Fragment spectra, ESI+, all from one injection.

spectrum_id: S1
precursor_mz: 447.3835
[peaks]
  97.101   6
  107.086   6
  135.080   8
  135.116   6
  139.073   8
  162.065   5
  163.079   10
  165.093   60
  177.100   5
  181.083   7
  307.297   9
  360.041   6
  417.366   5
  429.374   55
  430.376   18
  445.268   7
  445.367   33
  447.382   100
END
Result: Neutral losses: H2O to 429.374. Small ions: 165.093 C10H13O2+, 107.086 C8H11+, 97.101 C7H13+. No formula scored well. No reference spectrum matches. It comes off at 13.3 min.

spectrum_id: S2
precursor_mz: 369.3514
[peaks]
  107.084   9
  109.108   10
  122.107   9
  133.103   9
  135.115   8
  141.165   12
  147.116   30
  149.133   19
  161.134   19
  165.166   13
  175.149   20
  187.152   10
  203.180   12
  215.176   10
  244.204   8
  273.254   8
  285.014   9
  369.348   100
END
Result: Small ions: 149.133 C11H17+. No formula scored well. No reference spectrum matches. It comes off at 13.3 min.

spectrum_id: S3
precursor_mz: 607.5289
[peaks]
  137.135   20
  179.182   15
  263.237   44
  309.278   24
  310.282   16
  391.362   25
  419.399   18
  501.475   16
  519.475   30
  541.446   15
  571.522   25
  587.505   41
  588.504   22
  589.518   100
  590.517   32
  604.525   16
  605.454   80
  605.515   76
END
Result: Tentative composition C38H71O5+. It comes off at 13.3 min.

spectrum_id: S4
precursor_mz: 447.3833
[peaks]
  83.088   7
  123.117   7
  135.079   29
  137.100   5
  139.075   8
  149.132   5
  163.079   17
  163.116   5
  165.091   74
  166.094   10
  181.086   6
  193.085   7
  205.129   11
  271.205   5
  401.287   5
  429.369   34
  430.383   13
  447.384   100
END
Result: The ion is C29H51O3+. This scan alone may not settle the call. It comes off at 13.3 min.

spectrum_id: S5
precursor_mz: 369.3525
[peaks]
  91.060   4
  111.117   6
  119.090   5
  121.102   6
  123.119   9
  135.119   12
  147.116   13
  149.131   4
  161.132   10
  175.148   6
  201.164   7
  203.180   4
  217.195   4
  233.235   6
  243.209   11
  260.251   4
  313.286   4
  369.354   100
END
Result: Main product ions: 201.164 C15H21+, 175.148 C13H19+. The ion is C27H45+. It comes off at 13.3 min.

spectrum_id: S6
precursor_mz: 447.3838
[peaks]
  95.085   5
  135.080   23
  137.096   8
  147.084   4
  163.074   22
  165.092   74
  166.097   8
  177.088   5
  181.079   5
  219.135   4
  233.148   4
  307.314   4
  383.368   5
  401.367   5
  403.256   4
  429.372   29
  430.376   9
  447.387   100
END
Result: Fragments: 383.368 C28H47+, 165.092 C10H13O2+, 135.080 C9H11O+. C29H51O3+; most likely C29H50O3 as [M+H]+. No structure assigned. Class: Prenol lipids. It comes off at 13.3 min.
Ranked candidates for C29H50O3 [M+H]+: Tocopherylquinone, CC1=C(C)C(=O)C(CCC(C)(O)CCCC(C)CCCC(C)CCCC(C)C)=C(C)C1=O, p=25%; Cc1c(C)c2c(c(C)c1O)CCC(C)(CCCC(C)CC(O)CC(C)CCCC(C)C)O2, p=15%; Cc1c(O)c(C)c2c(c1CO)OC(C)(CCCC(C)CCCC(C)CCCC(C)C)CC2, p=14%; Cc1c(C)c2c(c(C)c1O)CCC(C)(CCCC(C)CCCC(C)CCCC(C)(C)O)O2, p=7%; Cc1c(C)c2c(c(C)c1O)CCC(C)(CCCC(C)CCCC(C)CCC(O)C(C)C)O2, p=7%; none of these, p=32%

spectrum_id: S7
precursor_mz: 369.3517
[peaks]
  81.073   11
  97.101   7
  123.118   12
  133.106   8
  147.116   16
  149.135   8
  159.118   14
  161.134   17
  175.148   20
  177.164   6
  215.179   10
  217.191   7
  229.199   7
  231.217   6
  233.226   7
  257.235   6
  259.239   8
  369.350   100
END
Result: Small ions: 161.134 C12H17+, 159.118 C12H15+, 97.101 C7H13+. No formula scored well. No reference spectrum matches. It comes off at 13.3 min.

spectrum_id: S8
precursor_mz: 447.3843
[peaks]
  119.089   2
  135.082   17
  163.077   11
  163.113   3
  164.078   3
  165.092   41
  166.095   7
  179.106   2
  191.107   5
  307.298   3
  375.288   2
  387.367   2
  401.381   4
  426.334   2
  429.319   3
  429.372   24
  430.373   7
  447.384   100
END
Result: Fragment formulas: 401.381 C28H49O+, 191.107 C12H15O2+, 165.092 C10H13O2+, 163.113 C11H15O+, 135.082 C9H11O+. C29H51O3+; most likely C29H50O3 as [M+H]+. No structure assigned. Class: Prenol lipids. It comes off at 13.3 min.
Ranked candidates for C29H50O3 [M+H]+: Tocopherylquinone, CC1=C(C)C(=O)C(CCC(C)(O)CCCC(C)CCCC(C)CCCC(C)C)=C(C)C1=O, p=30%; 13-hydroxy-alpha-tocopherol, Cc1c(C)c2c(c(C)c1O)CCC(C)(CCCC(C)CCCC(C)CCCC(C)CO)O2, p=8%; Cc1c(C)c2c(c(C)c1O)CCC(C)(CCCC(C)CC(O)CC(C)CCCC(C)C)O2, p=7%; Cc1c(C)c2c(c(C)c1O)CCC(C)(CCCCCCCCCCCCCCCCO)O2, p=6%; Cc1c(C)c2c(c(C)c1O)CCC(C)(CCCC(C)CCCC(C)CCC(O)C(C)C)O2, p=5%; none of these, p=44%

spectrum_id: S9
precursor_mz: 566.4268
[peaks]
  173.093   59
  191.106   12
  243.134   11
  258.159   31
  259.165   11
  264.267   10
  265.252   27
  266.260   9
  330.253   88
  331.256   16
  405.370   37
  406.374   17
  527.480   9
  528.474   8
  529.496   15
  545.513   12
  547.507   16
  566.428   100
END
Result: Small ions: 173.093 C7H13N2O3+. No formula scored well. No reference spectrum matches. It comes off at 13.3 min.

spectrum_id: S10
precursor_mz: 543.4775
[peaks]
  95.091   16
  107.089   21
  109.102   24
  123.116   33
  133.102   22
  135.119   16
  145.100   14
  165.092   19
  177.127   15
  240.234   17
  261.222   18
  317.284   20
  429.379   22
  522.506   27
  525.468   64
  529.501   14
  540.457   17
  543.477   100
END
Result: Neutral losses: H2O to 525.468. Peaks explained: 525.468 C36H61O2+, 109.102 C8H13+. Tentative composition C36H63O3+. It comes off at 13.4 min.

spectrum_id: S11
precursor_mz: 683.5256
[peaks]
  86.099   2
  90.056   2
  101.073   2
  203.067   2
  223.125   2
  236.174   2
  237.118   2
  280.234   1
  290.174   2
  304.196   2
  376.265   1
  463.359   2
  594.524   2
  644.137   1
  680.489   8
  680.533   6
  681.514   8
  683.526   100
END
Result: Tentative composition C43H71O6+. This scan alone may not settle the call. It comes off at 13.4 min.

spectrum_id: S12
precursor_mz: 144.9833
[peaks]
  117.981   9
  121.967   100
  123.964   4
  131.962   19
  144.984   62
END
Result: The ion is C5H2N2NaS+. This scan alone may not settle the call. Much of the strong signal is not assigned to this ion. It comes off at 13.4 min.

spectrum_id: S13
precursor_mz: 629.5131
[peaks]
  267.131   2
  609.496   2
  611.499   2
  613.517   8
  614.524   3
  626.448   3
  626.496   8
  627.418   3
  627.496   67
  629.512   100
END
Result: Candidate ion formulas, none certain: C35H69N2O7+ (score 0.34, explains 34%). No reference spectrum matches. It comes off at 13.4 min.

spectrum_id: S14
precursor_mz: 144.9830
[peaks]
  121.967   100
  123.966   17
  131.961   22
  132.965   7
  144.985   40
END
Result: Reads as inorganic or metal-containing ion. It comes off at 13.4 min.

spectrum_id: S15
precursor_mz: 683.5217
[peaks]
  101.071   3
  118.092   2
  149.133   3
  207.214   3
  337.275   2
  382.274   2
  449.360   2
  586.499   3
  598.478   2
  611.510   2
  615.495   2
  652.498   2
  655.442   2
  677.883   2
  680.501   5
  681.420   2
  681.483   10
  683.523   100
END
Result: Small ions: 149.133 C11H17+, 101.071 C4H9N2O+. No formula scored well. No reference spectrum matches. It comes off at 13.4 min.

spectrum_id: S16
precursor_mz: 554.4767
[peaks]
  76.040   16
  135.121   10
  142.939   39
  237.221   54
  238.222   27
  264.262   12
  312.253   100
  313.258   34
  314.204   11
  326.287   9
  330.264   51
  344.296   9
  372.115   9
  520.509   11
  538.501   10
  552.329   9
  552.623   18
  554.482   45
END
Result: Main product ions: 330.264 C18H36NO4+, 76.040 C2H6NO2+. Tentative composition C33H64NO5+. It comes off at 13.5 min.

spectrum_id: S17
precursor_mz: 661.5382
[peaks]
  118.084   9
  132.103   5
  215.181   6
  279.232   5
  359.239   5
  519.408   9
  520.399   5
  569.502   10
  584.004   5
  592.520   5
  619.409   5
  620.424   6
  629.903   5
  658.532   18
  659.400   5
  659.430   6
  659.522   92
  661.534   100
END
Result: Small ions: 132.103 C6H14NO2+. Candidate ion formulas, none certain: C36H73N2O8+ (score 0.50, explains 47%). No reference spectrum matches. It comes off at 13.5 min.

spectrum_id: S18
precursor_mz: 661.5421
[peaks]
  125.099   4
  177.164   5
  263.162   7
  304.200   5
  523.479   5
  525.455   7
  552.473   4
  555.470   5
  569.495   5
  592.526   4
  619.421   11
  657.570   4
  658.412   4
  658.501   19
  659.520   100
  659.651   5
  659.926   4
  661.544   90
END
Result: Tentative composition C41H73O6+. This scan alone may not settle the call. It comes off at 13.5 min.

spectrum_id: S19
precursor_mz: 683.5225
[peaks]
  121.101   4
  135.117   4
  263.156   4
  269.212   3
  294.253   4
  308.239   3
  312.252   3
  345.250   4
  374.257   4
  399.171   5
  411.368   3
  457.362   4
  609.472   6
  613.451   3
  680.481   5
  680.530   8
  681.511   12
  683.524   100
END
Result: Small ions: 135.117 C10H15+. No formula scored well. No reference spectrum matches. It comes off at 13.5 min.

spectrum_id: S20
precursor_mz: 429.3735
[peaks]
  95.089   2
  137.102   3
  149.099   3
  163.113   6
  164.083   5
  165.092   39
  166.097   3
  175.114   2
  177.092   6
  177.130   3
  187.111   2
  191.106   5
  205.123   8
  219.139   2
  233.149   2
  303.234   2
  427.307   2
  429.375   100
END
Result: The ion is C29H49O2+. This scan alone may not settle the call. It comes off at 13.5 min.

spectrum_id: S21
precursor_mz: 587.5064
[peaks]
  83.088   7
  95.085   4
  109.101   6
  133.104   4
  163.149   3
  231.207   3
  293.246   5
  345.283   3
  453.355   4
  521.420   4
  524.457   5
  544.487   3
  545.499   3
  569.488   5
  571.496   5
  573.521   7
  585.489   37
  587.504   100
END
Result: Tentative composition C38H67O4+. This scan alone may not settle the call. It comes off at 13.6 min.

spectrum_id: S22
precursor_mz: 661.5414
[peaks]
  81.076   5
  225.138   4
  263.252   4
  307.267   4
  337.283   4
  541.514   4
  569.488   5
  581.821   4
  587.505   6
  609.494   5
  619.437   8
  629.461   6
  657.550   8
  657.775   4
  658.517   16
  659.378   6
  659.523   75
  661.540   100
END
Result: Tentative composition C41H73O6+. This scan alone may not settle the call. It comes off at 13.6 min.

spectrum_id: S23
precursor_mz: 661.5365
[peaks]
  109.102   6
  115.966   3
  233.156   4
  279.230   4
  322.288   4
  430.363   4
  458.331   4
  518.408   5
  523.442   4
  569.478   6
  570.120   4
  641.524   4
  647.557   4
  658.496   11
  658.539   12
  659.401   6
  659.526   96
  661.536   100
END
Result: Small ions: 109.102 C8H13+. Candidate ion formulas, none certain: C36H73N2O8+ (score 0.13, explains 48%). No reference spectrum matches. It comes off at 13.6 min.

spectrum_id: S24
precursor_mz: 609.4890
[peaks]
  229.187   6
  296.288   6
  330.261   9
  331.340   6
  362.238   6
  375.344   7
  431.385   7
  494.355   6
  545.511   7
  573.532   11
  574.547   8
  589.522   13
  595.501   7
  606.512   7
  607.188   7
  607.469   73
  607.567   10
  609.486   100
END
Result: Tentative composition C38H66NaO4+. Another ion of the same compound would help confirm this. It comes off at 13.7 min.

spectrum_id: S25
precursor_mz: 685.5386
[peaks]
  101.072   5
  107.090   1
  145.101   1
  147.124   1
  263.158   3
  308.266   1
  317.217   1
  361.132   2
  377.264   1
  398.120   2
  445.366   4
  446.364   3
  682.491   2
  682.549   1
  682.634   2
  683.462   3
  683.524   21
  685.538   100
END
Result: Small ions: 147.124 C5H15N4O+, 145.101 C11H13+. No formula scored well. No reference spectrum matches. It comes off at 13.7 min.

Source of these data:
Sample origin: Mus musculus
MS platform: maXis
Preparation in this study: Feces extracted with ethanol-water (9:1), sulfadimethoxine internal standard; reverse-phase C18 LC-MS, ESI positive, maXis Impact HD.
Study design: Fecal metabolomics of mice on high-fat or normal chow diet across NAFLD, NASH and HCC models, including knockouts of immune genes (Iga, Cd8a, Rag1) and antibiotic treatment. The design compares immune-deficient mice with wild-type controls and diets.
Extract: ethanol-water (9:1)
Time: 11 months
Method: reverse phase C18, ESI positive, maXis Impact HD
Strain: C57Bl/6
Health: Colon, NASH, obese, CD8KO
Genotype: Cd8a knockout
Treatment: high-fat diet
Material: feces
Antibiotics: none
Project: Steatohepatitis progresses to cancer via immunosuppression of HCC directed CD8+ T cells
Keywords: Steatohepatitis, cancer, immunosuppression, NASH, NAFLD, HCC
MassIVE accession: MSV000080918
